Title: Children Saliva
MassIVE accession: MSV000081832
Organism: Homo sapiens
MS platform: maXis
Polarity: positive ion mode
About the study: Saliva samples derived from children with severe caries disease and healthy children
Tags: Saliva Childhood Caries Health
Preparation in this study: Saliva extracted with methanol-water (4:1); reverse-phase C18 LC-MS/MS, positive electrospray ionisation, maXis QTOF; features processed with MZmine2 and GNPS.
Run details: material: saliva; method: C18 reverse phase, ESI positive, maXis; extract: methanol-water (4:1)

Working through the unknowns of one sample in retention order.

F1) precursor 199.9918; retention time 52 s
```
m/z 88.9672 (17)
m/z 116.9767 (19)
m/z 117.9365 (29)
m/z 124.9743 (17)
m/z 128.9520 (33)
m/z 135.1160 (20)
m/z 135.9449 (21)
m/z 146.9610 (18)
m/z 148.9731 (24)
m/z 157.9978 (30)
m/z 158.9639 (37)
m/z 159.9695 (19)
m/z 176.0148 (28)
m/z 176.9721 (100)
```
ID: Reads as inorganic or metal-containing ion. A better scan would help confirm this. Estimated probability 0.58.

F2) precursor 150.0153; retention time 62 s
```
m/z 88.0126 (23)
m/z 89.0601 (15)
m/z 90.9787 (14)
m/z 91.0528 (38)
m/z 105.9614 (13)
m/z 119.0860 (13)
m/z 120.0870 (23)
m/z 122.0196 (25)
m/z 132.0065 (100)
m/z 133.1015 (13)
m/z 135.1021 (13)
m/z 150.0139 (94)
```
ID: Mass differences fit CO to 122.0196.

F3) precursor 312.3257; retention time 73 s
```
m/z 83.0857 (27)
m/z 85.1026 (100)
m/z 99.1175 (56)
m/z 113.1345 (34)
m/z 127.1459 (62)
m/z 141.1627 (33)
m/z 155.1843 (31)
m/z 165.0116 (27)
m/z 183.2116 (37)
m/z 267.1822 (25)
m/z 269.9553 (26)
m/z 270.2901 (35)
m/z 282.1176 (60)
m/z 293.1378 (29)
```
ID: Best ion formula, uncertain: C20H42NO+. Some main peaks are unassigned, so the spectrum may be mixed.

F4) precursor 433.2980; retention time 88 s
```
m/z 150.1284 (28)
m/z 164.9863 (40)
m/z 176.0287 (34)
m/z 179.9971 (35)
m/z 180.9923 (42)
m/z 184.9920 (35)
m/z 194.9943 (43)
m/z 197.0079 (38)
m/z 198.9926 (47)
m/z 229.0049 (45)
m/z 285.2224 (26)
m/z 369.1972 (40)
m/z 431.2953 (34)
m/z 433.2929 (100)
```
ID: Small ions: 150.1284 C10H16N+.

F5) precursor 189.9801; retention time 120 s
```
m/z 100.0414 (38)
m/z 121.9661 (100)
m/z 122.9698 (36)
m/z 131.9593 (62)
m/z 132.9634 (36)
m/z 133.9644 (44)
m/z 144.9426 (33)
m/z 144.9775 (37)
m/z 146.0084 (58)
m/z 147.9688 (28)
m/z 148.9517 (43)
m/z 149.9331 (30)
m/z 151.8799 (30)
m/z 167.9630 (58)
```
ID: Reads as inorganic or metal-containing ion. A better scan would help confirm this. Estimated probability 0.78.

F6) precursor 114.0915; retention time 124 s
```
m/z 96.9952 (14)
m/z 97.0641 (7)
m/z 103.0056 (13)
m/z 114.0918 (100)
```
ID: Ion formula C6H12NO+; adduct and structure open.

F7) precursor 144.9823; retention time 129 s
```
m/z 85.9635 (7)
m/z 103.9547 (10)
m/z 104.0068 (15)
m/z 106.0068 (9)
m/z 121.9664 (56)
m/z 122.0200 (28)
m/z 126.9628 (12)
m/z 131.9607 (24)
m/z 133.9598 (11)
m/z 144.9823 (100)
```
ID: Probably not a sample metabolite as such: iron adduct ion, FeC3H7NO2+. A better scan would help confirm this. Estimated probability 0.94.

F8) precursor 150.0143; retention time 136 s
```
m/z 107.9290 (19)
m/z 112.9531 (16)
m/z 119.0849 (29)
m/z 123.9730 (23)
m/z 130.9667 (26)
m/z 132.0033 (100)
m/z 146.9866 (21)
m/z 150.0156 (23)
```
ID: Mass differences fit H2O to 132.0033.

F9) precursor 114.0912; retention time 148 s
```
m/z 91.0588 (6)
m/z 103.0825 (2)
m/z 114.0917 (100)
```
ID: Best ion formula, uncertain: C6H12NO+. A better scan would help confirm this.

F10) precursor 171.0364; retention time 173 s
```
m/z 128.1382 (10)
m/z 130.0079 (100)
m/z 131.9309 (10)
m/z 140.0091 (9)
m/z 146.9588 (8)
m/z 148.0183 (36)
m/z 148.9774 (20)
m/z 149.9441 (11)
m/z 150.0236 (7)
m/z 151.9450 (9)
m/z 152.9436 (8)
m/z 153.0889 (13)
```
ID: Probably not a sample metabolite as such: calcium adduct ion, CaC9H9N+. Estimated probability 0.64.

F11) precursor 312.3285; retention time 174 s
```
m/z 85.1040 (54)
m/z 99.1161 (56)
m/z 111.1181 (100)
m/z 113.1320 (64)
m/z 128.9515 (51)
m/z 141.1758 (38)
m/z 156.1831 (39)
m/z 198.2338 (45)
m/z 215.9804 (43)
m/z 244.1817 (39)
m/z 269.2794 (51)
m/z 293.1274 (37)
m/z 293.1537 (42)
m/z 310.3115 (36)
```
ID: Best ion formula, uncertain: C20H42NO+. A better scan would help confirm this. Some main peaks are unassigned, so the spectrum may be mixed.

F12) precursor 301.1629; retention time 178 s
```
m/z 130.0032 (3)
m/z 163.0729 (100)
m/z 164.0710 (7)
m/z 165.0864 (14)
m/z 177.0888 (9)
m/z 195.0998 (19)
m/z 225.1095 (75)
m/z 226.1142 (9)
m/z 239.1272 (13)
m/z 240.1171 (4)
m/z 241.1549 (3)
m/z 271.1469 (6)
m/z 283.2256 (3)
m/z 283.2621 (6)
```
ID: C11H21N6O4+; most likely C11H20N6O4 as [M+H]+. No structure assigned. Estimated probability 0.88.
Annotated peaks: 163.0729: C6H7N6+; 165.0864: C5H13N2O4+; 225.1095: C8H13N6O2+

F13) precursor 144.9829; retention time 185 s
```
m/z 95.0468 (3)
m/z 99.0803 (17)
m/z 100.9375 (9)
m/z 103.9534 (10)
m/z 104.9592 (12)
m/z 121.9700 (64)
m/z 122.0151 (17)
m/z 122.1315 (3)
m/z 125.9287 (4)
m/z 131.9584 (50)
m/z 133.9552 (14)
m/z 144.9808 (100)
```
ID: Probably not a sample metabolite as such: iron adduct ion, FeC3H7NO2+. A better scan would help confirm this. Estimated probability 0.94.

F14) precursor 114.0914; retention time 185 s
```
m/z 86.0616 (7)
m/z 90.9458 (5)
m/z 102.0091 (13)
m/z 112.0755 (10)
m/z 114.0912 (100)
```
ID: Ion formula C6H12NO+; adduct and structure open.

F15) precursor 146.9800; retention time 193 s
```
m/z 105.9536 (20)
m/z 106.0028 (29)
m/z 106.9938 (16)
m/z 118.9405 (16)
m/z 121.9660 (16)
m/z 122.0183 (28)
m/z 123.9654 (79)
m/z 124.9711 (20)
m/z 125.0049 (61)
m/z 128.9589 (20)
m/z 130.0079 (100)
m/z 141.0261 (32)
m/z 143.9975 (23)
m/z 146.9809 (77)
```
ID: Reads as inorganic or metal-containing ion. A better scan would help confirm this. Estimated probability 0.66.
